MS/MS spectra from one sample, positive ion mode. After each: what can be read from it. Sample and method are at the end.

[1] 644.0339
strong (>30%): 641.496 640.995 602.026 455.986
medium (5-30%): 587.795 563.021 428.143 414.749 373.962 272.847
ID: Best ion formula, uncertain: C35H19BrNO7+. Observed at 2.1 min.

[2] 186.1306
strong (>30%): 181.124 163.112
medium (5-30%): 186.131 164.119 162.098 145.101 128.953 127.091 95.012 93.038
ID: No annotation. Observed at 3.9 min.

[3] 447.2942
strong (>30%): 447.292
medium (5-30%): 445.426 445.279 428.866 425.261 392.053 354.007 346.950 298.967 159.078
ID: Best ion formula, uncertain: C21H44NaO8+. This ion alone may not settle the call. Observed at 4.0 min.

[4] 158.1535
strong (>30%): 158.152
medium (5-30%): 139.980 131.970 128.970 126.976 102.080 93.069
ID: Best ion formula, uncertain: C9H20NO+. A better scan would help confirm this. Observed at 4.3 min.

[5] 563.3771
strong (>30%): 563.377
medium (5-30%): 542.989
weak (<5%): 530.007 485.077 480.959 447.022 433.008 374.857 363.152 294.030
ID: Composition C27H56NaO10+; not identified further. This ion alone may not settle the call. Observed at 4.6 min.

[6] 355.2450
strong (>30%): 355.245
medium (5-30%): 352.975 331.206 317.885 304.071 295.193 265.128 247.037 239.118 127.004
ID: Composition C18H36NaO5+; not identified further. This ion alone may not settle the call. Observed at 4.7 min.

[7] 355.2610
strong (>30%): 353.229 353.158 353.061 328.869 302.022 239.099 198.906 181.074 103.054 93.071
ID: Best ion formula, uncertain: C24H35O2+. A better scan would help confirm this. Observed at 4.7 min.

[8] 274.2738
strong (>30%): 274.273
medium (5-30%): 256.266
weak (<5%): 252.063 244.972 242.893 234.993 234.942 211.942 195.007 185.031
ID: Best ion formula, uncertain: C16H36NO2+. Observed at 4.8 min.

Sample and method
Mass spectrometer: maXis
Study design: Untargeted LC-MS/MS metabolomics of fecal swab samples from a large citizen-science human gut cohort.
Sample: run type: blank
Project: AmericanGut3K dataset
